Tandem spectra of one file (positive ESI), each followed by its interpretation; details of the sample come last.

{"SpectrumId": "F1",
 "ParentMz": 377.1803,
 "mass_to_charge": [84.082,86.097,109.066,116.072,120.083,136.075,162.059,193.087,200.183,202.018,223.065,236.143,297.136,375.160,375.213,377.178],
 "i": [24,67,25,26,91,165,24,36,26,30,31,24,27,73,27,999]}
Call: By mass alone: 116.072 C5H10NO2+, 86.097 C5H12N+, 84.082 C5H10N+. Often a marker: 86.097 (leucine or isoleucine immonium); isomers are possible. RT = 102 s

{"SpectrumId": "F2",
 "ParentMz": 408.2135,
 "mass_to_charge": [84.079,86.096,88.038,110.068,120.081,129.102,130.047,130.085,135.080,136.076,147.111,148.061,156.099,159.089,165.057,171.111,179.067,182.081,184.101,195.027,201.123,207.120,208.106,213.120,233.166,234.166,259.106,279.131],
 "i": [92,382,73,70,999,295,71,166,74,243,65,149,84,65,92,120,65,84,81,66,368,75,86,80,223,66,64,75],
 "annotation": ["C5H10N+","C5H12N+","C3H6NO2+","","C8H10N+","C6H13N2O+","","C6H12NO2+","C9H11O+","C8H10NO+","C6H15N2O2+","C5H10NO4+","","","","C8H15N2O2+","C5H11N2O5+","C9H12NO3+","","C9H7O5+","C9H17N2O3+","","C10H14N3O2+","","C14H21N2O+ (C6H9NO5 lost)","","C14H15N2O3+ (C6H15NO3 lost)","C14H19N2O4+ (C6H11NO2 lost)"]}
Call: Ion C20H30N3O6+, likely [M+H]+ of C20H29N3O6; structure open. RT = 180 s.
Structure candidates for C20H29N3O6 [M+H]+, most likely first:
Phe-Leu-Glu, CC(C)CC(NC(=O)C(N)Cc1ccccc1)C(=O)NC(CCC(=O)O)C(=O)O (15%)
Leu-Phe-Glu, CC(C)CC(N)C(=O)NC(Cc1ccccc1)C(=O)NC(CCC(=O)O)C(=O)O (11%)
Phe-Ile-Glu, CCC(C)C(NC(=O)C(N)Cc1ccccc1)C(=O)NC(CCC(=O)O)C(=O)O (5%)
COC(=O)C(CC(=O)O)NC(=O)C(Cc1ccccc1)NC(=O)C(N)CC(C)C (in silico) (3%)
not listed (66%)

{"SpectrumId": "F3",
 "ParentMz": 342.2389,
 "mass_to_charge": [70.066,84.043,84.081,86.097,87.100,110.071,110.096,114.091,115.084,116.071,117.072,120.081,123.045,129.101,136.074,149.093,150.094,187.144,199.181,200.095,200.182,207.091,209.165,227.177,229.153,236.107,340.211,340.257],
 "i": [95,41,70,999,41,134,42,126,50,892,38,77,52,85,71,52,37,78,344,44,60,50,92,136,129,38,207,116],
 "annotation": ["C4H8N+","C4H6NO+","C5H10N+","C5H12N+","","C5H8N3+","C7H12N+","C6H12NO+","","C5H10NO2+","","C8H10N+","","C6H13N2O+","C8H10NO+","C5H13N2O3+ (C12H19NO lost)","","C9H19N2O2+ (C8H13NO2 lost)","C11H23N2O+ (C6H9NO3 lost)","","","","C12H21N2O+ (C5H11NO3 lost)","C12H23N2O2+ (C5H9NO2 lost)","C11H21N2O3+ (C6H11NO lost)","","",""]}
Call: [M+H]+ of C17H31N3O4; a weak lead is Ile-Ile-Pro, CCC(C)C(N)C(=O)NC(C(=O)N1CCCC1C(=O)O)C(C)CC or something close to it. Likely class: Carboxylic acids and derivatives. RT = 197 s.
Structure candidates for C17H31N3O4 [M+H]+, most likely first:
Ile-Ile-Pro, CCC(C)C(N)C(=O)NC(C(=O)N1CCCC1C(=O)O)C(C)CC (24%)
Ile-Leu-Pro, CCC(C)C(N)C(=O)NC(CC(C)C)C(=O)N1CCCC1C(=O)O (8%)
Leu-Ile-Pro, CCC(C)C(NC(=O)C(N)CC(C)C)C(=O)N1CCCC1C(=O)O (5%)
Leu-Leu-Pro, CC(C)CC(N)C(=O)NC(CC(C)C)C(=O)N1CCCC1C(=O)O (5%)
not listed (58%)

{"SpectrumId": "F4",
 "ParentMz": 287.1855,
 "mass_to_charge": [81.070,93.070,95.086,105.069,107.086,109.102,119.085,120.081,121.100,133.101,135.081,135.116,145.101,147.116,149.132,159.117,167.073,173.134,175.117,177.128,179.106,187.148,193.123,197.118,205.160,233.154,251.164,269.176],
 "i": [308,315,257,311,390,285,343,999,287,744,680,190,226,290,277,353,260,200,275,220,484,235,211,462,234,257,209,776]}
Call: Neutral losses: H2O to 269.176. Tentative formulas, best first: C16H23N4O+ (score 0.90, explains 96%). If right, neutral C16H22N4O, [M+H]+. Under C16H23N4O+: fragments: 269.176 C16H21N4+, 205.160 C14H21O+, 187.148 C14H19+, 177.128 C12H17O+, 173.134 C13H17+, 159.117 C12H15+, 149.132 C11H17+, 147.116 C11H15+, 145.101 C11H13+, 135.116 C10H15+, 135.081 C9H11O+, 133.101 C10H13+, 121.100 C9H13+, 120.081 C8H10N+, 119.085 C9H11+, 109.102 C8H13+, 107.086 C8H11+, 105.069 C8H9+, 95.086 C7H11+, 93.070 C7H9+, 81.070 C6H9+. RT = 211 s

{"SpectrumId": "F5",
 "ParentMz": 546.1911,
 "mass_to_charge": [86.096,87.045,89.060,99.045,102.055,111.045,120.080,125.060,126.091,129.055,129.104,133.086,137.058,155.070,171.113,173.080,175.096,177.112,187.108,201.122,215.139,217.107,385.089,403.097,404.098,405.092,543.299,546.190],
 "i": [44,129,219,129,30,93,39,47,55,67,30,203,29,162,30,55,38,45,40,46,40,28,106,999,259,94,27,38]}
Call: By mass alone: 89.060 C4H9O2+, 87.045 C4H7O2+. Often a marker: 89.060 (polyethylene glycol unit); isomers are possible. Tentative formulas, best first: C26H32N3O8S+ (score 0.09, explains 100%). RT = 221 s

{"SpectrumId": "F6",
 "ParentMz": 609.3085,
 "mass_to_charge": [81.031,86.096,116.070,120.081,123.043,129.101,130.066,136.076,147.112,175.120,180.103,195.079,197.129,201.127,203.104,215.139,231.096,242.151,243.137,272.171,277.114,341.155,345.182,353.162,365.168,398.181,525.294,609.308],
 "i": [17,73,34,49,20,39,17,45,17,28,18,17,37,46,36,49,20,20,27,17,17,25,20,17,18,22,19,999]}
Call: By mass alone: 120.081 C8H10N+, 116.070 C5H10NO2+, 86.096 C5H12N+. Often a marker: 120.081 (phenylalanine immonium), 86.096 (leucine or isoleucine immonium); isomers are possible. Tentative formulas, best first: C36H41N4O5+ (score 0.08, explains 100%). RT = 223 s

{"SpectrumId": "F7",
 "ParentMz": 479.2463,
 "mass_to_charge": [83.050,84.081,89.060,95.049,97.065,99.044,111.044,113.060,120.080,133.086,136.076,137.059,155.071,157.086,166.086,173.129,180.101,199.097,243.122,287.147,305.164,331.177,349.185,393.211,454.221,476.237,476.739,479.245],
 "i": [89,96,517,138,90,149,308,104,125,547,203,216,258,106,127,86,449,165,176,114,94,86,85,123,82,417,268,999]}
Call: By mass alone: 89.060 C4H9O2+, 84.081 C5H10N+. Often a marker: 89.060 (polyethylene glycol unit), 84.081 (lysine or pipecolate immonium); isomers are possible. RT = 246 s

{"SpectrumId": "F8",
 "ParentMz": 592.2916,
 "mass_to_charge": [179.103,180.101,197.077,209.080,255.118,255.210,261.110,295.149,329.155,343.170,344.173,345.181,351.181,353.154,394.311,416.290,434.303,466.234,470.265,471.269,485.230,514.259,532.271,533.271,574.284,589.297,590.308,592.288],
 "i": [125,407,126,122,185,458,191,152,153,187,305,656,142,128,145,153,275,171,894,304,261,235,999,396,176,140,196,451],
 "annotation": ["C9H16NaO2+","","C8H14NaO4+","","","","","","","","","","","","","","","","","","","","C27H43NNaO6S+ (C2H4O2 lost)","","C29H45NNaO7S+ (H2O lost)","","","C29H47NNaO8S+ precursor"]}
Call: Ion C29H47NNaO8S+, likely [M+Na]+ of C29H47NO8S; structure open. Likely class: Steroids and steroid derivatives. This ion alone may not settle the call. RT = 300 s

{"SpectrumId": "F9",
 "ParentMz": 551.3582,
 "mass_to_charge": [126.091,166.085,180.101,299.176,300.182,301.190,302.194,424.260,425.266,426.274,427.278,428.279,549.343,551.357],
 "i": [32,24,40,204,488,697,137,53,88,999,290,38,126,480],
 "annotation": ["","","C10H14NO2+","C18H23N2O2+","","C18H25N2O2+","","","C27H37O4+ (C5H10N4 lost)","","","","","C32H47N4O4+ precursor"]}
Call: Best ion formula, uncertain: C32H47N4O4+. RT = 310 s

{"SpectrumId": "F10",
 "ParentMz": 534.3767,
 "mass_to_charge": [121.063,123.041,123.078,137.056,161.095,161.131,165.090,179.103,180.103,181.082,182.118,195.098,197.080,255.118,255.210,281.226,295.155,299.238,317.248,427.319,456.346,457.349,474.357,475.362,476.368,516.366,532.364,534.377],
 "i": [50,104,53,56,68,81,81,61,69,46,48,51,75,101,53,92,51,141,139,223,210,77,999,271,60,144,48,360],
 "annotation": ["","","","","C11H13O+","C12H17+","C10H13O2+","","C10H14NO2+","","C10H16NO2+","","C10H13O4+","C20H15+","C19H27+","C21H29+","C16H23O5+","C21H31O+","C21H33O2+","C28H43O3+ (C3H9NO3 lost)","C29H46NO3+ (C2H6O3 lost)","","C29H48NO4+ (C2H4O2 lost)","","","C31H50NO5+ (H2O lost)","","C31H52NO6+ precursor"]}
Call: Best ion formula, uncertain: C31H52NO6+. RT = 313 s

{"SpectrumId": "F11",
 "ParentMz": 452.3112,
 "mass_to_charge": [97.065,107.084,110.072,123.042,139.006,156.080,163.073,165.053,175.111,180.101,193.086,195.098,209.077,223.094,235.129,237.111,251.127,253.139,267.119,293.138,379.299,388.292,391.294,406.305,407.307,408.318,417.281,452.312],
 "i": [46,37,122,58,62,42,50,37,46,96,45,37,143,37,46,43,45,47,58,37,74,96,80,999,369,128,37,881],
 "annotation": ["C6H9O+","","C5H8N3+","","","C11H10N+","","","C12H15O+","C10H14NO2+","C11H13O3+","","","","C9H19N2O5+","C13H17O4+","C14H19O4+","","","","C22H39N2O3+ (C2H3NO2 lost)","","C23H39N2O3+ (CH3NO2 lost)","C23H40N3O3+ (CH2O2 lost)","","C23H42N3O3+ (CO2 lost)","","C24H42N3O5+ precursor"]}
Call: Ion C24H42N3O5+, likely [M+H]+ of C24H41N3O5; structure open. RT = 316 s.
Structure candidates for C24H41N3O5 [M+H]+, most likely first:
O=C(O)CCCCCCCCCCCCCCCCC(=O)NC(Cc1cnc[nH]1)C(=O)O (in silico) (17%)
not listed (83%)

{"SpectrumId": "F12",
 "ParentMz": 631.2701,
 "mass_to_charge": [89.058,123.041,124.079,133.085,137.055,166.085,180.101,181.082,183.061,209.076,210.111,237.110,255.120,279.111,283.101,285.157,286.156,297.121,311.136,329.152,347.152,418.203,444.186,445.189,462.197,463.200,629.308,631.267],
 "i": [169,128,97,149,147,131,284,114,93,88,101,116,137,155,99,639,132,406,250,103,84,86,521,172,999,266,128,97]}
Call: By mass alone: 89.058 C4H9O2+. Often a marker: 89.058 (polyethylene glycol unit); isomers are possible. RT = 334 s

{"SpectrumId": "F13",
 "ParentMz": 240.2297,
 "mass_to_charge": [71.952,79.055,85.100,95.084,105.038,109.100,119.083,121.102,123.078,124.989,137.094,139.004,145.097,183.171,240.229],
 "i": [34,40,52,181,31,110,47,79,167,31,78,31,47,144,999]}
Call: Composition C15H30NO+; not identified further. May be an in-source fragment. RT = 342 s

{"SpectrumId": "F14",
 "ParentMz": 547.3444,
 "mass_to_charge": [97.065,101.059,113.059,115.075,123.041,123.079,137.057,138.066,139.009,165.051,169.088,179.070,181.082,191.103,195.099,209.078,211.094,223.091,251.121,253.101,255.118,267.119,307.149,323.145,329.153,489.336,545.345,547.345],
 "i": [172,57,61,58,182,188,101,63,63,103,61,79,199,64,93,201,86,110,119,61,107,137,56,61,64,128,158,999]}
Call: Tentative formulas, best first: C27H51N2O7S+ (score 0.08, explains 94%). RT = 424 s

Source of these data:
Organism or sample type: Homo sapiens
Instrument: maXis
Study design: Untargeted LC-MS/MS of human fecal swab extracts to test swab collection and wash extraction for a feeding study. Samples are fecal swabs, run with extraction blanks and standard mixes.
Extract: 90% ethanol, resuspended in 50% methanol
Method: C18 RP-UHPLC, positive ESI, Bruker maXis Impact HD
Material: feces (swab extract)
Dataset: feeding study
Repository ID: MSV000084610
